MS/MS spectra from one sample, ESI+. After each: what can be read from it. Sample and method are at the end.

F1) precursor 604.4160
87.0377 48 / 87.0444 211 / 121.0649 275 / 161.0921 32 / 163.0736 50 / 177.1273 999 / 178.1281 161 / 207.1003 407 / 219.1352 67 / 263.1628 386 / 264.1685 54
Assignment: No annotation. Retention 6.3 min.

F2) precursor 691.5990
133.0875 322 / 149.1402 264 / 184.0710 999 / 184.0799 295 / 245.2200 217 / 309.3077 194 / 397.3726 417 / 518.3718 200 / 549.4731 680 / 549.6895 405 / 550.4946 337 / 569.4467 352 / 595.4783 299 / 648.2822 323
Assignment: No annotation. Retention 6.3 min.

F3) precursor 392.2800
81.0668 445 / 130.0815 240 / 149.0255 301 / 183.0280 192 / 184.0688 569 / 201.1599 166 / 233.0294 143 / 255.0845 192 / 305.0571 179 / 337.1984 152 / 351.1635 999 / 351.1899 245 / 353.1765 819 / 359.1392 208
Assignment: Tentative composition C23H38NO4+. Retention 6.3 min.

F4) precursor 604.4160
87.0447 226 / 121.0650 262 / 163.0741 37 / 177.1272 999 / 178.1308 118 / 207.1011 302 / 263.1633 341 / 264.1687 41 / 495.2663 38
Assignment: Unknown. Retention 6.4 min.

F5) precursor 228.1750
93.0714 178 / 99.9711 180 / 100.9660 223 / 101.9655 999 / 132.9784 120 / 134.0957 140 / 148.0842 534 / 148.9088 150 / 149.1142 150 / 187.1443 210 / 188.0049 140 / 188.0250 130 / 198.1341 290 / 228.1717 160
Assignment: Unknown. Retention 6.4 min.

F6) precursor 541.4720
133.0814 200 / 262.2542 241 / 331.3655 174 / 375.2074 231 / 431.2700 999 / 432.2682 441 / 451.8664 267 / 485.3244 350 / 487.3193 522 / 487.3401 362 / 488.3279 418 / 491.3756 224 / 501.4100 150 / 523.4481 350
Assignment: Not annotated. Retention 6.4 min.

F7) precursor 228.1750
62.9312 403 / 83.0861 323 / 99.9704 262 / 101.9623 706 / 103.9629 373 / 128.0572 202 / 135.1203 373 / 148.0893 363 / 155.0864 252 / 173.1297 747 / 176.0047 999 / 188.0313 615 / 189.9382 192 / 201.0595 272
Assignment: Not annotated. Retention 6.4 min.

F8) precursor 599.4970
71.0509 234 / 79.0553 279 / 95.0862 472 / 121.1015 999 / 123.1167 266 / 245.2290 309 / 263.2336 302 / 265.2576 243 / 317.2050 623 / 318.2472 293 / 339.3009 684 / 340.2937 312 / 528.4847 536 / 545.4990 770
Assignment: No confident match or formula. Retention 6.4 min.

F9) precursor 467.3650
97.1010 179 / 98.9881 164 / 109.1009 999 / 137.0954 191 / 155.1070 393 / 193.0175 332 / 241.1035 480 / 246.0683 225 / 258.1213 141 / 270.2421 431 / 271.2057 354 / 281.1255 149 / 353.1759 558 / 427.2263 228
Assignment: No confident match or formula. Retention 6.4 min.

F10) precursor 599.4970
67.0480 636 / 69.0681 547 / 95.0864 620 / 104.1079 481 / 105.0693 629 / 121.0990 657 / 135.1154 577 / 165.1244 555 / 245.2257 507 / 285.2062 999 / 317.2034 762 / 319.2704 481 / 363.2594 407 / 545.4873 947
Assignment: Unknown. Retention 6.4 min.

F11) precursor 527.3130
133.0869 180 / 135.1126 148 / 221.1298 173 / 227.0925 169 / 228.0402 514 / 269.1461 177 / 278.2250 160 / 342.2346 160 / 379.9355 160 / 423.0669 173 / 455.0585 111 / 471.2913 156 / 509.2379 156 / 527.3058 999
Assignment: No annotation. Retention 6.5 min.

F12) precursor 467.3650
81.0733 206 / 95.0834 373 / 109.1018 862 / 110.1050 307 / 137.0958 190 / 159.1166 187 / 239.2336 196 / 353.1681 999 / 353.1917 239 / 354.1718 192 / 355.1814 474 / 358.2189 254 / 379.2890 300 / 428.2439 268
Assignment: Unassigned. Retention 6.5 min.

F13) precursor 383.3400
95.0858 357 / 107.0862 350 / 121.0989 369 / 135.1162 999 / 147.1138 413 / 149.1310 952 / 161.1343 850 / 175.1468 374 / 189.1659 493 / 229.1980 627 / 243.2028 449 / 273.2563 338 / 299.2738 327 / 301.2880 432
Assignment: Unknown. Retention 6.5 min.

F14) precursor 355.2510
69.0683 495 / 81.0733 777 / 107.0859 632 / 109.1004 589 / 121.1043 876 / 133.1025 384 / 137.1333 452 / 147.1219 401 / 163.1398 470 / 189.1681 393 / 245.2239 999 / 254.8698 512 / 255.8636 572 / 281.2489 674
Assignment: Not annotated. Retention 6.5 min.

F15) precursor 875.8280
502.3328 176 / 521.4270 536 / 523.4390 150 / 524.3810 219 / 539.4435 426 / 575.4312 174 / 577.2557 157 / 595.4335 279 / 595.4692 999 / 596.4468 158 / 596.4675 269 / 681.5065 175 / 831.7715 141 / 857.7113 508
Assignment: Unassigned. Retention 6.5 min.

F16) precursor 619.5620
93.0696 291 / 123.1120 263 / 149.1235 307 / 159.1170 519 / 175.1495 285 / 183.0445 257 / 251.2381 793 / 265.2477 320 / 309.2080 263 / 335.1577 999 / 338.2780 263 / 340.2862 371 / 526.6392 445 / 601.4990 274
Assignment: No confident match or formula. Retention 6.5 min.

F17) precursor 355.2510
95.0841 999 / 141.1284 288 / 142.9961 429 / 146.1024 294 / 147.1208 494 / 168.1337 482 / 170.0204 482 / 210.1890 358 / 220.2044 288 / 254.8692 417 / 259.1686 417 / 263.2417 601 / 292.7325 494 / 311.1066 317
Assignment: No confident match or formula. Retention 6.5 min.

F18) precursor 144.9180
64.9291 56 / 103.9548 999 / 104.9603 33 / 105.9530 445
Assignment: Reads as inorganic or metal-containing ion. Retention 6.5 min.

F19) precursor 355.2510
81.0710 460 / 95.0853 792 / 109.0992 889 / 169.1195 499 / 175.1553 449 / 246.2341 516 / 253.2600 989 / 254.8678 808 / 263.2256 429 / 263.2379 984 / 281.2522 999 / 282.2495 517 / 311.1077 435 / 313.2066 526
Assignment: No confident match or formula. Retention 6.5 min.

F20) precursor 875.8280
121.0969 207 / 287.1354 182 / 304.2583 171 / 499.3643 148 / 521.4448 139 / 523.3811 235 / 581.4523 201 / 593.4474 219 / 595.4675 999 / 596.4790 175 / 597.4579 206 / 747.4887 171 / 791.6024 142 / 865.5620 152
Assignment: Unknown. Retention 6.5 min.

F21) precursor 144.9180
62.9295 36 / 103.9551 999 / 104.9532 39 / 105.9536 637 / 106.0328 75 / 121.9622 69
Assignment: Reads as inorganic or metal-containing ion. Retention 6.5 min.

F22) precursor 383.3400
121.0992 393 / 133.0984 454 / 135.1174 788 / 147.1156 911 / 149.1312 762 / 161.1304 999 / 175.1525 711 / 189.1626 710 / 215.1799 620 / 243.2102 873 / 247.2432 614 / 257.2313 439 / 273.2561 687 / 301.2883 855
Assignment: Not annotated. Retention 6.5 min.

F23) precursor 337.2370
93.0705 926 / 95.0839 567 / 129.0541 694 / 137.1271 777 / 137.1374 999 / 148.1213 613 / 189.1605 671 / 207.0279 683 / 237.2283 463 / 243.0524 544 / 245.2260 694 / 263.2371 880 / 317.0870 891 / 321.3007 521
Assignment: Tentative composition C20H33O4+. This scan alone may not settle the call. Retention 6.5 min.

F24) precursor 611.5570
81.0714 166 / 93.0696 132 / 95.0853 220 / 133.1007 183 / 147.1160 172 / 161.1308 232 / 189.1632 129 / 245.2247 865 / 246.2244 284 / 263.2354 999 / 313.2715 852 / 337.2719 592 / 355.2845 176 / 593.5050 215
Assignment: No confident match or formula. Retention 6.6 min.

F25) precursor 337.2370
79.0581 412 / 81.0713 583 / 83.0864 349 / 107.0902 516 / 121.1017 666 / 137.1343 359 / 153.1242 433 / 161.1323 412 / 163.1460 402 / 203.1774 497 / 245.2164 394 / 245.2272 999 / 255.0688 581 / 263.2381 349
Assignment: Tentative composition C20H33O4+. Retention 6.6 min.

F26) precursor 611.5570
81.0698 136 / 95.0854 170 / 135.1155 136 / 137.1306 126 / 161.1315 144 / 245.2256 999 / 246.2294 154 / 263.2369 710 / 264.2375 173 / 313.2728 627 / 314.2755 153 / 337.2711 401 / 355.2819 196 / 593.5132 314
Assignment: Not annotated. Retention 6.6 min.

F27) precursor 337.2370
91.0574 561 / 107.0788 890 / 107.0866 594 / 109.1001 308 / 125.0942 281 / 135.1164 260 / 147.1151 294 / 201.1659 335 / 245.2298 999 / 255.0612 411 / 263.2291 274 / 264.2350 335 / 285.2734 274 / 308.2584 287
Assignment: Tentative composition C20H33O4+. This scan alone may not settle the call. Retention 6.6 min.

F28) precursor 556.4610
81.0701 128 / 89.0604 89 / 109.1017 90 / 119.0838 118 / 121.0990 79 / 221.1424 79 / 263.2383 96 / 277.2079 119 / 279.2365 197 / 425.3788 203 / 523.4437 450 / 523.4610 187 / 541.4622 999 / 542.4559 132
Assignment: Unknown. Retention 6.6 min.

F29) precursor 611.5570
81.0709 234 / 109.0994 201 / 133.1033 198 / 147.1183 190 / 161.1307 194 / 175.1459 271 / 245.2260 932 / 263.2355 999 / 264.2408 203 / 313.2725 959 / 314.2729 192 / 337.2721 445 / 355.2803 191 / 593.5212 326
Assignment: Unassigned. Retention 6.6 min.

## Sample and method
Study organism: Lecanicillium psalliotae
Mass spectrometer: Xevo TQ MS
Strain: H35
Dataset: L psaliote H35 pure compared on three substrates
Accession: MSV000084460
